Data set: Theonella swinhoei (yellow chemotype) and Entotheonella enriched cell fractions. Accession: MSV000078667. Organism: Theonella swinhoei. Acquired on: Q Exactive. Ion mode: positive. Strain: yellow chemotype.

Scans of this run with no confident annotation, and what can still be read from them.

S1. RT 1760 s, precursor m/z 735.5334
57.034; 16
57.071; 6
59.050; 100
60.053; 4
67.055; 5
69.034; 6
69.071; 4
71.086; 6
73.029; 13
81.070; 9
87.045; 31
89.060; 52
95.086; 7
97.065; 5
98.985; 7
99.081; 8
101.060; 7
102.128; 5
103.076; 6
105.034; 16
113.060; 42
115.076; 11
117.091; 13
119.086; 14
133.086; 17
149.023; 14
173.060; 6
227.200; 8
By mass alone: 89.060 C4H9O2+, 87.045 C4H7O2+, 81.070 C6H9+, 73.029 C3H5O2+, 71.086 C5H11+, 59.050 C3H7O+, 57.071 C4H9+, 57.034 C3H5O+.

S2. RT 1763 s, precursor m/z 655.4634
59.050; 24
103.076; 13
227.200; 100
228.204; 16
[M+H]+ of C33H66O12; a weak lead is CCCCCCCCCCCC(=O)OCCOCCOCCOCCOCCOCCOCCOCCOCCOCCOC or something close to it.
Peaks:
- m/z 227.200 C14H27O2+
- m/z 103.076 C5H11O2+
- m/z 59.050 C3H7O+
Chance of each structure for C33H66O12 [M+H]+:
- CCCCCCCCCCCC(=O)OCCOCCOCCOCCOCCOCCOCCOCCOCCOCCOC 0.57
- other 0.43

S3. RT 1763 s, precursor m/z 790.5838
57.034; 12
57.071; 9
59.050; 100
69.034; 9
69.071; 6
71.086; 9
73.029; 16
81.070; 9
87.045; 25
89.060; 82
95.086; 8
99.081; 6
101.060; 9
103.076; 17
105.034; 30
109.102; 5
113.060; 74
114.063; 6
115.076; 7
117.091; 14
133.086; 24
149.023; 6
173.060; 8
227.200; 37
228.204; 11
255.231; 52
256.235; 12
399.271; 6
By mass alone: 89.060 C4H9O2+, 87.045 C4H7O2+, 73.029 C3H5O2+, 71.086 C5H11+, 69.071 C5H9+, 59.050 C3H7O+, 57.071 C4H9+, 57.034 C3H5O+.

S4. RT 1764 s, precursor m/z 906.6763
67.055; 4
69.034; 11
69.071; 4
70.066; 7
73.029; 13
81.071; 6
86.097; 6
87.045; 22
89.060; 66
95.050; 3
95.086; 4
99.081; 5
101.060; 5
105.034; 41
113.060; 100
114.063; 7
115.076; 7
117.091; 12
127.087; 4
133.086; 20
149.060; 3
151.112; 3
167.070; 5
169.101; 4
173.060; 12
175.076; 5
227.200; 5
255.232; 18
By mass alone: 89.060 C4H9O2+, 87.045 C4H7O2+, 86.097 C5H12N+, 81.071 C6H9+, 73.029 C3H5O2+, 70.066 C4H8N+.

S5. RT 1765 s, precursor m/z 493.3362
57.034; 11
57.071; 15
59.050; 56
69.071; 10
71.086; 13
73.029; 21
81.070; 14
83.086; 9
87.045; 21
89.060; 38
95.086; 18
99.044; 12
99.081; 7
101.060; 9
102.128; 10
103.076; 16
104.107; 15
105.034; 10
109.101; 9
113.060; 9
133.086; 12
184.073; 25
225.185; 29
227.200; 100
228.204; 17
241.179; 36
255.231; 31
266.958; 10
By mass alone: 104.107 C5H14NO+, 102.128 C6H16N+, 89.060 C4H9O2+, 87.045 C4H7O2+, 83.086 C6H11+, 73.029 C3H5O2+, 71.086 C5H11+, 69.071 C5H9+, 59.050 C3H7O+, 57.071 C4H9+, 57.034 C3H5O+.

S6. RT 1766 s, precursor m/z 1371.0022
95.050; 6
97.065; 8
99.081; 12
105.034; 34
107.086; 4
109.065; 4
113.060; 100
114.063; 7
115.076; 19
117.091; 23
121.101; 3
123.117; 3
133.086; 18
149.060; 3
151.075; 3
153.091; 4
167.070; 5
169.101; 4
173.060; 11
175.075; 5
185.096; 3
Tentatively the lipid CL 64:0 (C73H142O17P2, [M+NH4]+).
Peaks:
- m/z 175.075 C11H11O2+
- m/z 167.070 C9H11O3+
- m/z 117.091 C6H13O2+
- m/z 115.076 C6H11O2+
- m/z 113.060 C6H9O2+
- m/z 105.034 C7H5O+
- m/z 99.081 C6H11O+
- m/z 97.065 C6H9O+
- m/z 95.050 C6H7O+

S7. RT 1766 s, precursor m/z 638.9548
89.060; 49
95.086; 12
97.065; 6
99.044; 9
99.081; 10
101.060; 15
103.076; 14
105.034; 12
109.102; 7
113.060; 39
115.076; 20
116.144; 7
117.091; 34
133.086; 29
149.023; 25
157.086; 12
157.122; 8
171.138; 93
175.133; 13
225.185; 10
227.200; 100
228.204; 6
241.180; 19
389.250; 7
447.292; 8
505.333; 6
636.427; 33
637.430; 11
By mass alone: 116.144 C7H18N+, 89.060 C4H9O2+.

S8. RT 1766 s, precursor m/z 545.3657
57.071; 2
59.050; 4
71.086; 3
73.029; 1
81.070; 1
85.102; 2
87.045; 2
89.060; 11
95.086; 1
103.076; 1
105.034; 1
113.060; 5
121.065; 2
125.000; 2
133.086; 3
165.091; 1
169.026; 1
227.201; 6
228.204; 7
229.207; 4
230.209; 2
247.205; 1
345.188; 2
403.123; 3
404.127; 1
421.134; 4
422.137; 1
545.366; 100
By mass alone: 89.060 C4H9O2+, 87.045 C4H7O2+, 85.102 C6H13+, 73.029 C3H5O2+, 71.086 C5H11+, 59.050 C3H7O+, 57.071 C4H9+.
